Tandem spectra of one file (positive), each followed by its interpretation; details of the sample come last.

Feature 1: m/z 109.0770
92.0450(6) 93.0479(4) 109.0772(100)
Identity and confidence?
The ion is C6H9N2+. A better scan would help confirm this. Eluted at 9.4 min.

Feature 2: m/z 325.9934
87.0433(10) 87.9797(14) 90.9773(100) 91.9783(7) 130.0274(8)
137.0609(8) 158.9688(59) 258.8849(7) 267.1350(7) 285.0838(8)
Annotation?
By mass alone: 87.0433 C4H7O2+. Formula: undetermined. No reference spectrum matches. Eluted at 9.4 min.

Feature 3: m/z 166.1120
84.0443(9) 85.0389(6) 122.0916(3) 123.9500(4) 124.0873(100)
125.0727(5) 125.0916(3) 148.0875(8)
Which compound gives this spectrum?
Formula: undetermined. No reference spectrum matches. Eluted at 8.1 min.

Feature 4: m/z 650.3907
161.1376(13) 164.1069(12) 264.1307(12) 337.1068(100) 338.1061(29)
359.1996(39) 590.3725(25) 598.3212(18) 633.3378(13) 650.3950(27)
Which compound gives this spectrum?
Neutral losses: C2H4O2 to 590.3725. Formula: undetermined. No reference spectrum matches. Eluted at 3.1 min.

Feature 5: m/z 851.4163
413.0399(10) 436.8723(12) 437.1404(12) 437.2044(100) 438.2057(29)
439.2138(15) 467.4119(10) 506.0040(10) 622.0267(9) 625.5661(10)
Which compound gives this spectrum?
Likely formula C23H30N2O5 ([2M+Na]+, ion C46H60N4NaO10+). Another ion of the same compound would help confirm this. (p = 0.82). Eluted at 3.1 min.

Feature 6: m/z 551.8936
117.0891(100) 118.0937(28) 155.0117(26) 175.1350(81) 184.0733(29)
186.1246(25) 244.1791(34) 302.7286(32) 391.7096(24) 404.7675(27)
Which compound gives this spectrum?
Formula: undetermined. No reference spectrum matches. Eluted at 6.8 min.

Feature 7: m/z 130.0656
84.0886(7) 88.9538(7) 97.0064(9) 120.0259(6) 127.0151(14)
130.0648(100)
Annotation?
Tentative composition C9H8N+. Eluted at 3.3 min.

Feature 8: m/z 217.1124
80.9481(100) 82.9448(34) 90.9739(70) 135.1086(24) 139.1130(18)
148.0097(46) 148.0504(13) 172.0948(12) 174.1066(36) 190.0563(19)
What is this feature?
Neutral losses: HNCO to 174.1066. By mass alone: 139.1130 C9H15O+. Formula: undetermined. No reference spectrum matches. Eluted at 9.8 min.

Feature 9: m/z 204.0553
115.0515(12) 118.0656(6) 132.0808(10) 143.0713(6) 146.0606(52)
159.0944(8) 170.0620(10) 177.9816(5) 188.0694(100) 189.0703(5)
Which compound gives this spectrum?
Formula: undetermined. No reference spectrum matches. Eluted at 1.0 min.

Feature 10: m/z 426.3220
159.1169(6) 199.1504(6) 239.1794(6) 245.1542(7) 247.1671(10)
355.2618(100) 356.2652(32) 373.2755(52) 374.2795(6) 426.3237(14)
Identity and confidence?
[M+NH4]+ of C24H40O5; a weak lead is cholic acid, CC(CCC(=O)O)C1CCC2C3C(O)CC4CC(O)CCC4(C)C3CC(O)C12C or something close to it. Class: Steroids and steroid derivatives. A better scan would help confirm this. (p = 0.52). Eluted at 4.5 min.
Structure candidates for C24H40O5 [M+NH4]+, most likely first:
Muricholic acid, CC(CCC(=O)O)C1CCC2C3C(O)C(O)C4CC(O)CCC4(C)C3CCC12C 24%
1,3,12-Trihydroxycholan-24-oic acid, CC(CCC(=O)O)C1CCC2C3CCC4CC(O)CC(O)C4(C)C3CC(O)C12C 7%
cholic acid, CC(CCC(=O)O)C1CCC2C3C(O)CC4CC(O)CCC4(C)C3CC(O)C12C 7%
1beta,3alpha,7alpha-Trihydroxy-5beta-cholan-24-oic Acid, CC(CCC(=O)O)C1CCC2C3C(O)CC4CC(O)CC(O)C4(C)C3CCC12C 3%
not listed 59%
Assigned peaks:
159.1169 = C12H15+
355.2618 = C24H35O2+ (H9NO3 lost)
373.2755 = C24H37O3+ (2 H2O + NH3 lost)
426.3237 = precursor

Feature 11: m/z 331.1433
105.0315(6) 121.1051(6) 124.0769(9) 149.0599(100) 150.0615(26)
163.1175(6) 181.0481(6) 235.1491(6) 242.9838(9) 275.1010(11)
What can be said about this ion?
Tentative composition C19H20N2NaO2+. Another ion of the same compound would help confirm this. (p = 0.71). Eluted at 3.8 min.
Assigned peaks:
105.0315 = C5H6NaO+
124.0769 = C7H10NO+
149.0599 = C9H9O2+ (C10H11N2Na lost)
235.1491 = C18H19+ (CHN2NaO2 lost)

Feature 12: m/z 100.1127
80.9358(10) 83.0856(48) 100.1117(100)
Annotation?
The ion is C6H14N+. A better scan would help confirm this. (p = 0.96). Eluted at 9.5 min.
Assigned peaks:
83.0856 = C6H11+ (NH3 lost)
100.1117 = precursor

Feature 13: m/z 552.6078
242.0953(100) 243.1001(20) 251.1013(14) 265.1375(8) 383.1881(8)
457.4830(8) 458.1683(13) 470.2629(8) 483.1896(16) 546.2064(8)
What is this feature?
Tentative composition C37H78NO+. Eluted at 3.1 min.

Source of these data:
Sample origin: Homo sapiens
MS platform: impact
Material: feces
Time: day 12
Method: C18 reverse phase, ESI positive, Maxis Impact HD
Extract: ethanol-water (9:1)
Clinical group: healthy
Dataset: Malawi Legume Study
